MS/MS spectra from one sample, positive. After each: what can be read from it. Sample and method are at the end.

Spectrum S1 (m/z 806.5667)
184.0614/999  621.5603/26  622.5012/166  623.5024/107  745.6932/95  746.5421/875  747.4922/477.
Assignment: Ion formula probably C46H81NO8P+. This scan alone may not settle the call. Eluted at 1046 s.

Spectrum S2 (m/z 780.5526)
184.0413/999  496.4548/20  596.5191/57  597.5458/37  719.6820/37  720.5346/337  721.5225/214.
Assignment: Ion formula C44H79NO8P+; adduct and structure open. Some main peaks are unassigned, so the spectrum may be mixed. Eluted at 1046 s.

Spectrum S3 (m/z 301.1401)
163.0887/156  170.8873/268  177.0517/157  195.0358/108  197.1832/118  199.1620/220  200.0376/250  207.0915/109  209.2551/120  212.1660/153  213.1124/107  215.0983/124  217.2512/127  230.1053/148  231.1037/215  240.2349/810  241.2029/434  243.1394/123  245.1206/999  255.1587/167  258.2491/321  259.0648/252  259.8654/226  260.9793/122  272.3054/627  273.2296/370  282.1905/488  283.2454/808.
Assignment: Ion formula probably C16H22NaO4+. Eluted at 1067 s.

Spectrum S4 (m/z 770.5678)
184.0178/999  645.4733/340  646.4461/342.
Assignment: Ion formula probably C43H81NO8P+. Some main peaks are unassigned, so the spectrum may be mixed. Eluted at 1076 s.

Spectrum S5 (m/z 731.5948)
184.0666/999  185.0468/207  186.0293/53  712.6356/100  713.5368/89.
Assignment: Ion formula probably C41H82N2O6P+. What was isolated is the M+2 isotope of that ion. Eluted at 1101 s.

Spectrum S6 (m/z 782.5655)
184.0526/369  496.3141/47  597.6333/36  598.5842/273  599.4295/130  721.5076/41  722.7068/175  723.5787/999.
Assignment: Ion formula probably C44H81NO8P+. Eluted at 1129 s.

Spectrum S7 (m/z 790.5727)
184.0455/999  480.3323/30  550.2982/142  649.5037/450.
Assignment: Ion formula probably C46H81NO7P+. Eluted at 1137 s.

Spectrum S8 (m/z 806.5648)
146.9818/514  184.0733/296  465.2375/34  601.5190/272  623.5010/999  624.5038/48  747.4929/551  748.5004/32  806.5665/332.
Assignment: Probably PC 36:3, C44H82NO8P, as [M+Na]+. Eluted at 1138 s.
Fragment ions: 806.5665 = precursor | 747.4929 = C41H73NaO8P+ loss of C3H9N | 146.9818 = C2H5NaO4P+

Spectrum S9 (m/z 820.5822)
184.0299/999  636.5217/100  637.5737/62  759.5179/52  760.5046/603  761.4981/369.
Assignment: Ion formula probably C47H83NO8P+. Eluted at 1149 s.
Fragment ions: 760.5046 = C44H73O8P+• | 637.5737 = C40H77O5+

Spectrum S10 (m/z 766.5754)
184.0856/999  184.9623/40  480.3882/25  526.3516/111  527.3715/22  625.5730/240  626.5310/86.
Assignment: Ion formula probably C44H81NO7P+. This scan alone may not settle the call. Eluted at 1162 s.

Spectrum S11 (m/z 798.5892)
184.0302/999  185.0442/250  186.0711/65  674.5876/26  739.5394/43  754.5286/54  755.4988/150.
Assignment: Ion formula probably C45H83NO8P+. Eluted at 1173 s.

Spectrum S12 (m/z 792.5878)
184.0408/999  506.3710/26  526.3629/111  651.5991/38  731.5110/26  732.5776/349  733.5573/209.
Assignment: Ion formula probably C46H83NO7P+. Eluted at 1181 s.

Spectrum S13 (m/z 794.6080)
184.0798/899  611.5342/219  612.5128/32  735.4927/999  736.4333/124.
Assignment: Ion formula probably C46H85NO7P+. This scan alone may not settle the call. Some main peaks are unassigned, so the spectrum may be mixed. Eluted at 1185 s.

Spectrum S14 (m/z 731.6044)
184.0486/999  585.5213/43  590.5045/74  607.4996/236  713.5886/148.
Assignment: Ion formula probably C41H84N2O6P+. This scan alone may not settle the call. Eluted at 1186 s.

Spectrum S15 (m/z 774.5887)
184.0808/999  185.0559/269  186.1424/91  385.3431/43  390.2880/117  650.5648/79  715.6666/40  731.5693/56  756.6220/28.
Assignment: Ion formula probably C46H80NO8+. Eluted at 1188 s.
Fragment ions: 184.0808 = C5H14NO6+

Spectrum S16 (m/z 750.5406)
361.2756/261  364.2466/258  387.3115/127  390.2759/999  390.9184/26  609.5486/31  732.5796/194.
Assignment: Ion formula probably C43H77NO7P+. Class: Glycerophospholipids. Eluted at 1208 s.
Fragment ions: 390.2759 = C20H41NO4P+ | 364.2466 = C21H34NO4+ | 361.2756 = C26H35N+•

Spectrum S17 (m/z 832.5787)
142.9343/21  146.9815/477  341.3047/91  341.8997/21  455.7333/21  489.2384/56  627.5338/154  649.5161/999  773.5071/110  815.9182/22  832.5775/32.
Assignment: A weak lead: PC 38:4, C46H84NO8P, [M+Na]+. Eluted at 1226 s.
Fragment ions: 832.5775 = precursor | 773.5071 = C43H75NaO8P+ loss of C3H9N | 489.2384 = C25H39NaO6P+ | 341.3047 = C21H41O3+ | 146.9815 = C2H5NaO4P+

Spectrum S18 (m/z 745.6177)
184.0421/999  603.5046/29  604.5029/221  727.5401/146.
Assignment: Ion formula probably C42H86N2O6P+. This scan alone may not settle the call. Eluted at 1242 s.

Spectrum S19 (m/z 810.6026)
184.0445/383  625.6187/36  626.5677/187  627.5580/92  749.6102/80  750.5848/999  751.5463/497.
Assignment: Ion formula probably C46H85NO8P+. Eluted at 1247 s.

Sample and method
Source: Homo sapiens
Method: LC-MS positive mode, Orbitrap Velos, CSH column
Extract: modified Folch chloroform/methanol
Material: plasma
Project: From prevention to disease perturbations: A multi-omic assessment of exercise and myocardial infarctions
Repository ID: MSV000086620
